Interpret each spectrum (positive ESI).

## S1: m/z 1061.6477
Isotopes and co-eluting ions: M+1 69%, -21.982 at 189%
TOP (above 60% of base peak): 483.2500
HIGH (25-60%): 104.1073 [C5H14NO+] 146.9823 [C2H5NaO4P+] 542.3237
MID (5-25%): 86.0967 [C5H12N+] 184.0741 337.2746 359.2574
LOW (below 5%): 89.0601 91.9498 198.0901 494.3261 507.2512 568.3398
Call: Ion formula probably C52H100N2NaO14P2+. tR 2.5 min. Energy setting: 27.5.

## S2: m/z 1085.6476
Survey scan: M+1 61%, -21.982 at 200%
TOP (above 60% of base peak): 104.1074 [C5H14NO+] 483.2501 507.2500
HIGH (25-60%): 146.9822 [C2H5NaO4P+] 542.3236
MID (5-25%): 86.0967 [C5H12N+] 337.2752 566.3236
LOW (below 5%): 359.2570 383.2570
Call: Ion formula probably C54H100N2NaO14P2+. tR 2.5 min. Energy setting: 27.5.

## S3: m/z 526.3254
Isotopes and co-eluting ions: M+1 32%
TOP (above 60% of base peak): 86.0967 [C5H12N+] 526.3311 [C28H49NO6P+ (precursor)]
HIGH (25-60%): 181.0265 [C5H10O5P+]
MID (5-25%): 125.0003 [C2H6O4P+] 163.0158 [C5H8O4P+]
LOW (below 5%): 62.0605 [C2H8NO+] 79.0546 81.0702 [C6H9+] 91.0546 [C7H7+] 91.9484 91.9546 93.0702 [C7H9+] 95.0861 105.0704 [C8H9+] 107.0863 119.0860 [C9H11+] 131.0859 [C10H11+] 133.1017 184.0744 [C5H15NO4P+] 235.0381 385.2758 467.2581
Call: A weak lead: LPC 20:4, C28H50NO7P, [M+H-H2O]+. This ion alone may not settle the call. tR 2.5 min. Energy setting: 27.5.

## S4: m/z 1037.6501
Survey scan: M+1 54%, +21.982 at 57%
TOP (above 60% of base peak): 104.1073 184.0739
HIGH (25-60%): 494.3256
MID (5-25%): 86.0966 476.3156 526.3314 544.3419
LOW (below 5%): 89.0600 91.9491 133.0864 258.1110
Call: Low-mass fragments fit 104.1073 C5H14NO+, 86.0966 C5H12N+. Commonly read as 104.1073 (choline), though other structures fit. tR 2.5 min. Energy setting: 27.5.

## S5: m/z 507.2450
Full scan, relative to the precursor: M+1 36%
TOP (above 60% of base peak): 146.9822 [C2H5NaO4P+] 507.2503 [C25H41NaO7P+ (precursor)]
MID (5-25%): 91.9482 91.9543 184.0737 383.2562 [C23H36NaO3+]
LOW (below 5%): 50.9603 71.0415 72.9326 250.1118 324.8189 424.7494
Call: Ion formula probably C25H41NaO7P+. This ion alone may not settle the call. tR 2.6 min. Energy setting: 27.5.

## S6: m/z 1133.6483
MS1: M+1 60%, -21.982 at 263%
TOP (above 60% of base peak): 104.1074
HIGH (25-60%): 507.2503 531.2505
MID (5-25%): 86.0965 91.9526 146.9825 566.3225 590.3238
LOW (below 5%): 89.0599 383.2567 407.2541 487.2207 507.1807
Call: Low-mass fragments fit 104.1074 C5H14NO+, 86.0965 C5H12N+. Commonly read as 104.1074 (choline), though other structures fit. tR 2.6 min. Energy setting: 27.5.

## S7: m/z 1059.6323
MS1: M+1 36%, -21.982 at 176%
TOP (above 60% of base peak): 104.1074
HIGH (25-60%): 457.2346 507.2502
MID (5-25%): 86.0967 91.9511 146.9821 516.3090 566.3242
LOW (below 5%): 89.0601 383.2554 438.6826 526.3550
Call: Low-mass fragments fit 104.1074 C5H14NO+, 86.0967 C5H12N+. Commonly read as 104.1074 (choline), though other structures fit. tR 2.6 min. Energy setting: 27.5.

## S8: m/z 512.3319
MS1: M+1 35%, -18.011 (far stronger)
TOP (above 60% of base peak): 104.1074 [C5H14NO+] 184.0741 [C5H15NO4P+]
MID (5-25%): 86.0967 [C5H12N+] 494.3264 [C24H49NO7P+ (loss of H2O)] 512.3369 [C24H51NO8P+ (precursor)]
LOW (below 5%): 60.0813 91.9487 125.0003 258.1110
Call: A weak lead: LPC 16:0;O, C24H50NO8P, [M+H]+. This ion alone may not settle the call. tR 2.6 min. Energy setting: 27.5.

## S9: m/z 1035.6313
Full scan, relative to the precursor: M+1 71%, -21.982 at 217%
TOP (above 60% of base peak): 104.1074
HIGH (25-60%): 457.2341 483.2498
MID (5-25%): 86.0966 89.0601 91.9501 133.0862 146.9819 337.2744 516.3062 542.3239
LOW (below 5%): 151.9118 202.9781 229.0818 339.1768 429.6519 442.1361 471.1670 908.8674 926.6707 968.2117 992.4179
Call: Low-mass fragments fit 104.1074 C5H14NO+, 89.0601 C4H9O2+, 86.0966 C5H12N+. Commonly read as 104.1074 (choline), 86.0966 (leucine or isoleucine immonium), though other structures fit. tR 2.6 min. Energy setting: 27.5.

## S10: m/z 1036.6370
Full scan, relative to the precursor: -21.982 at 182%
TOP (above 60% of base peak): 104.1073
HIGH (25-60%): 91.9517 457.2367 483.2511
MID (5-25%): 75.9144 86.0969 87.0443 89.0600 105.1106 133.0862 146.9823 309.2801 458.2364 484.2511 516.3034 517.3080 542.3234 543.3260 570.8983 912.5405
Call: Low-mass fragments fit 104.1073 C5H14NO+, 89.0600 C4H9O2+, 87.0443 C4H7O2+, 86.0969 C5H12N+. Commonly read as 104.1073 (choline), 89.0600 (polyethylene glycol unit), 86.0969 (leucine or isoleucine immonium), though other structures fit. tR 2.6 min. Energy setting: 27.5.

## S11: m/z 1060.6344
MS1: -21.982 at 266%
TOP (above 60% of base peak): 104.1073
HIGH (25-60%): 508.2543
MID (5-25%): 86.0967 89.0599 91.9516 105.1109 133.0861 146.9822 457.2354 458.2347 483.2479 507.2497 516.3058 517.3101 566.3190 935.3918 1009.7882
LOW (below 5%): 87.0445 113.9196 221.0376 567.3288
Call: Low-mass fragments fit 104.1073 C5H14NO+, 89.0599 C4H9O2+, 86.0967 C5H12N+. Commonly read as 104.1073 (choline), though other structures fit. tR 2.6 min. Energy setting: 27.5.

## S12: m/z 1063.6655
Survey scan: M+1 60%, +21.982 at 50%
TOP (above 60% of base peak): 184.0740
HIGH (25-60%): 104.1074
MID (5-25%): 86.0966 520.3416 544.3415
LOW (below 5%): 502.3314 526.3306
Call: Low-mass fragments fit 104.1074 C5H14NO+, 86.0966 C5H12N+. Commonly read as 104.1074 (choline), though other structures fit. tR 2.6 min. Energy setting: 27.5.

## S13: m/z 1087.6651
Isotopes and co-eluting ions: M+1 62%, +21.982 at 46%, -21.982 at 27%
TOP (above 60% of base peak): 104.1074 [C5H14NO+] 184.0740 [C5H15NO4P+]
HIGH (25-60%): 544.3419
MID (5-25%): 86.0967 [C5H12N+] 526.3312
LOW (below 5%): 91.9523 125.0002 146.9827 483.2507 484.2546 507.2495 508.2564 520.3423 568.3414
Call: Ion formula probably C56H101N2O14P2+. tR 2.6 min. Energy setting: 27.5.

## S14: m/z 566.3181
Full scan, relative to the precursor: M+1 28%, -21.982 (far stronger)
TOP (above 60% of base peak): 104.1074 [C5H14NO+] 507.2500 [C25H41NaO7P+ (loss of C3H9N)]
HIGH (25-60%): 146.9822 [C2H5NaO4P+]
MID (5-25%): 86.0967 [C5H12N+]
LOW (below 5%): 361.2737 383.2569 463.2220 566.3224 [C28H50NNaO7P+ (precursor)]
Call: A weak lead: LPC 20:4, C28H50NO7P, [M+Na]+. tR 2.6 min. Energy setting: 27.5.

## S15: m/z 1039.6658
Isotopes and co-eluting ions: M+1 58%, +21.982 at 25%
TOP (above 60% of base peak): 104.1073 [C5H14NO+] 184.0740 [C5H15NO4P+]
HIGH (25-60%): 520.3414
MID (5-25%): 86.0966 [C5H12N+] 502.3306
Call: Ion formula probably C52H101N2O14P2+. Class: Glycerophospholipids. tR 2.6 min. Energy setting: 27.5.

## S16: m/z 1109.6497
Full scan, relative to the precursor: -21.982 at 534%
TOP (above 60% of base peak): 104.1073 [C5H14NO+]
HIGH (25-60%): 507.2502 508.2535
MID (5-25%): 86.0967 [C5H12N+] 105.1108 146.9822 [C2H5NaO4P+] 566.3242 567.3250
LOW (below 5%): 89.0601 91.9512 133.0861 384.2620 483.2498 484.2551 531.2486 532.2527
Call: Ion formula probably C56H100N2NaO14P2+. Class: Glycerophospholipids. tR 2.6 min. Energy setting: 27.5.

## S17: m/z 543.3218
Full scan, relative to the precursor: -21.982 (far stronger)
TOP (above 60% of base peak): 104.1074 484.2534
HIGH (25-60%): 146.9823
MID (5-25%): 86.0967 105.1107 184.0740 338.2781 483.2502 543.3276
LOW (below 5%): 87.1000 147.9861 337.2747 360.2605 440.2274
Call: Probably LPC 18:2, C26H50NO7P, as [M+Na]+. What was isolated is the M+1 isotope of that ion. tR 2.6 min. Energy setting: 27.5.

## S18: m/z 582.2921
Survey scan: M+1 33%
TOP (above 60% of base peak): 104.1074 [C5H14NO+]
MID (5-25%): 86.0968 [C5H12N+] 91.9505 523.2241 [C25H41KO7P+ (loss of C3H9N)]
LOW (below 5%): 162.9569
Call: Ion formula probably C28H50KNO7P+. This scan alone may not settle the call. tR 2.6 min. Energy setting: 27.5.

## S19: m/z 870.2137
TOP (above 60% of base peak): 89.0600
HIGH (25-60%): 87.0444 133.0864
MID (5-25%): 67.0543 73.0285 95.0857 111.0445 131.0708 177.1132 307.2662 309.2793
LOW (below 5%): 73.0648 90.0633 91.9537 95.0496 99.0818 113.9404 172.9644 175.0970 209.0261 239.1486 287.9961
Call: Low-mass fragments fit 95.0857 C7H11+, 89.0600 C4H9O2+, 87.0444 C4H7O2+, 73.0285 C3H5O2+, 67.0543 C5H7+. Commonly read as 89.0600 (polyethylene glycol unit), though other structures fit. tR 2.6 min. Energy setting: 27.5.

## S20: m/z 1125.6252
TOP (above 60% of base peak): 104.1073 [C5H14NO+]
HIGH (25-60%): 89.0599 523.2254
MID (5-25%): 86.0969 [C5H12N+] 91.9491 91.9549 133.0868 211.1461 280.7478 484.3521 491.6575 784.0775
Call: Ion formula probably C56H100KN2O14P2+. This ion alone may not settle the call. tR 2.6 min. Energy setting: 27.5.

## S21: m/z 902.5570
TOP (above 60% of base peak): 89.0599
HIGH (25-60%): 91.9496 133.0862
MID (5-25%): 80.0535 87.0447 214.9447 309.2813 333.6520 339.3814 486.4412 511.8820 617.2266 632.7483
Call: Low-mass fragments fit 89.0599 C4H9O2+, 87.0447 C4H7O2+. Commonly read as 89.0599 (polyethylene glycol unit), though other structures fit. tR 2.6 min. Energy setting: 27.5.

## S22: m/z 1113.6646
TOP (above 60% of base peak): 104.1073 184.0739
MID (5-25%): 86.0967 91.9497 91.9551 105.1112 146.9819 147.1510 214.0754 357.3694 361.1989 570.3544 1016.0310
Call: Low-mass fragments fit 147.1510 C7H19N2O+, 104.1073 C5H14NO+, 86.0967 C5H12N+. Commonly read as 104.1073 (choline), though other structures fit. tR 2.6 min. Energy setting: 27.5.

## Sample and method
MS platform: Thermo Q Exactive Orbitrap
Sample: run type: pooled QC; material: Blood (plasma); chromatography: Reversed phase; Thermo Acclaim C30 (150 x 2.1mm,3um)
Title: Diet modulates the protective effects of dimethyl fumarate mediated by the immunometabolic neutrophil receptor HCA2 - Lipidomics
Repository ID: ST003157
